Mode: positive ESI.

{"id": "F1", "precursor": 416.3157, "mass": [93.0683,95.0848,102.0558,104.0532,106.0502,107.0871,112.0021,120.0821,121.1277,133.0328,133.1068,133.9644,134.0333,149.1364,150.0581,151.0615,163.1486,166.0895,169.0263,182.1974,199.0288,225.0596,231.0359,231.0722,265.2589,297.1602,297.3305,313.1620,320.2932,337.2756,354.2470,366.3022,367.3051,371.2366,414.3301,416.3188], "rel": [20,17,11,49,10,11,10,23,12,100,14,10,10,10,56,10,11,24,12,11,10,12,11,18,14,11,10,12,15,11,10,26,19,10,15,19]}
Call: Tentative composition C26H42NO3+. Much of the strong signal is not assigned to this ion. Retention 9.8 min.

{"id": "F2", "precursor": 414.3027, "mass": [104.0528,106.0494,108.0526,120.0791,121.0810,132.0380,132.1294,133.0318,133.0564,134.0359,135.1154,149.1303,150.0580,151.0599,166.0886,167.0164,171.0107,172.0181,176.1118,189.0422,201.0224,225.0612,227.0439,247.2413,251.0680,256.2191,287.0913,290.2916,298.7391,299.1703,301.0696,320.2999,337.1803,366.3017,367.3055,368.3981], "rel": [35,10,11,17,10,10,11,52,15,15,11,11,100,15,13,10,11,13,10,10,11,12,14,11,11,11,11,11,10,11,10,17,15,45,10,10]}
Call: Probably FA 18:1 amide of methionine, C23H43NO3S, as [M+H]+. Retention 9.8 min.

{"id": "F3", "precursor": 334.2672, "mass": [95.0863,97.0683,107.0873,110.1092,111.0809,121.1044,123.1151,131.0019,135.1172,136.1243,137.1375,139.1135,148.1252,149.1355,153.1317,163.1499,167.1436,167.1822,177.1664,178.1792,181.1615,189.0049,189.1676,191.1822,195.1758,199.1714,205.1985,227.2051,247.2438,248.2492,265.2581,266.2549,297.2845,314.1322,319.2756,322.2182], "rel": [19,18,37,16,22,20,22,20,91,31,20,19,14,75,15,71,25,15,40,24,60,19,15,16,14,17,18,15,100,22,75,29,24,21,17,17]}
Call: Low-mass fragments fit 111.0809 C7H11O+. Retention 9.8 min.

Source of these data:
Species: Homo sapiens
Acquired on: maXis
Preparation in this study: C18 reversed-phase LC-MS/MS, positive polarity, maXis instrument.
Sample: material: stool; clinical group: inflammatory bowel disease; method: C18 LC-MS/MS, positive mode, maXis
Data set: IBD Biobank Stool Samples - C18-LC-MS/MS Positive Polarity
